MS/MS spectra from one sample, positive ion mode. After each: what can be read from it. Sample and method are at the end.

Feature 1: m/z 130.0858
58.066=5 C3H8N+ (loss of C3H4O2)
70.066=100 C4H8N+ (loss of C2H4O2)
70.942=2
71.049=2
71.069=2
71.941=12
71.952=3
73.065=2
84.012=7
84.045=4 C4H6NO+ (loss of C2H6O)
84.081=53 C5H10N+ (loss of CH2O2)
84.960=2
85.084=3
88.076=4 C4H10NO+ (loss of C2H2O)
88.991=7
98.084=4
99.092=14
102.022=8
107.001=4
112.006=5
112.076=2
112.087=7
112.967=7
113.107=5
130.086=33 C6H12NO2+ (precursor)
Which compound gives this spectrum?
Likely formula C6H11NO2 ([M+H]+, ion C6H12NO2+). Elutes at 1.3 min.

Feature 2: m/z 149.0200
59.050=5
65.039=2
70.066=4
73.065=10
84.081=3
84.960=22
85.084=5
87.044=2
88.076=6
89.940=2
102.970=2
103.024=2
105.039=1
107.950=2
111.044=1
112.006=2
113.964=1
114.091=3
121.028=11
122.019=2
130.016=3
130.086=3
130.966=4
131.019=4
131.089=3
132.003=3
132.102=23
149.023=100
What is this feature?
Small ions: 65.039 C5H5+. Elutes at 1.3 min.

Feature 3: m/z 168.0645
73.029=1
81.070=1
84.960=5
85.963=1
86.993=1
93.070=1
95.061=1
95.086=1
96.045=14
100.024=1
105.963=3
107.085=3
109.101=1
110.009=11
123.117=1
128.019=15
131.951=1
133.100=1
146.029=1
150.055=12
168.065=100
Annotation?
Best ion formula, uncertain: C8H10NO3+. Elutes at 1.3 min.

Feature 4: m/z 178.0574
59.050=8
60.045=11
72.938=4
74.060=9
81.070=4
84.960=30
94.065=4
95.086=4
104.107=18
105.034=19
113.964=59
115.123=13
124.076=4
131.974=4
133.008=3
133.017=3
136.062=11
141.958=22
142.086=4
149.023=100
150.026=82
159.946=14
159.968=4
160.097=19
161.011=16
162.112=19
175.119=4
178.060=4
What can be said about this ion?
Best ion formula, uncertain: C10H9O3+. What was isolated is the M+1 isotope of that ion. Elutes at 1.3 min.

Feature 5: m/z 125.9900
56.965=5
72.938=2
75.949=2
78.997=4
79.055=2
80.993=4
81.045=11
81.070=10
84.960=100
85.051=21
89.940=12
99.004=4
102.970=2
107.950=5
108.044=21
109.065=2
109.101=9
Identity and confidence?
Reads as inorganic or metal-containing ion. Elutes at 1.4 min.

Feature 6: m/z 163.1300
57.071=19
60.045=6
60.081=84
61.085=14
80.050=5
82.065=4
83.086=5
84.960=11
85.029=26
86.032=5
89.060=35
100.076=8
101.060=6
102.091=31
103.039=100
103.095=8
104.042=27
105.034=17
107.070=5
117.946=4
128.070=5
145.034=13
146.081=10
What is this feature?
Small ions: 102.091 C5H12NO+, 89.060 C4H9O2+. Often a marker: 89.060 (polyethylene glycol unit); isomers are possible. Elutes at 1.4 min.

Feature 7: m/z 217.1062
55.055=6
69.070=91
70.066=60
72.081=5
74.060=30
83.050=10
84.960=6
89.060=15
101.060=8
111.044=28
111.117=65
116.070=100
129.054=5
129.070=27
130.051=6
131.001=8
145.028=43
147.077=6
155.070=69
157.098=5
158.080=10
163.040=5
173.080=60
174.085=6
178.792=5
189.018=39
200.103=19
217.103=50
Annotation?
Small ions: 129.070 C10H9+, 111.117 C8H15+, 111.044 C6H7O2+, 101.060 C5H9O2+, 89.060 C4H9O2+, 83.050 C5H7O+, 74.060 C3H8NO+, 70.066 C4H8N+, 69.070 C5H9+, 55.055 C4H7+. Often a marker: 70.066 (proline immonium); isomers are possible. Elutes at 1.4 min.

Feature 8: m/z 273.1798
58.066=6 C3H8N+
70.066=28 C4H8N+
72.081=13 C4H10N+
82.065=3 C5H8N+
84.081=27 C5H10N+
96.081=3 C6H10N+
98.096=11 C6H12N+
115.123=45 C6H15N2+
116.070=5 C5H10NO2+
116.126=5
126.055=3 C6H8NO2+
127.123=18 C7H15N2+
129.138=3 C7H17N2+
140.070=14 C7H10NO2+
143.081=5 C6H11N2O2+
158.056=13
182.117=5 C10H16NO2+ (loss of C3H9NO2)
186.922=10
204.018=5
204.930=3
214.917=15
220.156=3
222.028=4
222.940=3
226.143=48 C12H20NO3+ (loss of CH5NO)
232.925=25
250.934=4
273.181=100 C13H25N2O4+ (precursor)
What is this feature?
Best ion formula, uncertain: C13H25N2O4+. Elutes at 1.4 min.

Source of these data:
The study covers: Bacteria, Fungi
Instrument: Q Exactive Plus
Setting: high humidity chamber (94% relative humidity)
Material: building material coupon swab
Title: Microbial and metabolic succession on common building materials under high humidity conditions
Tags: metabolomics, built environment
MassIVE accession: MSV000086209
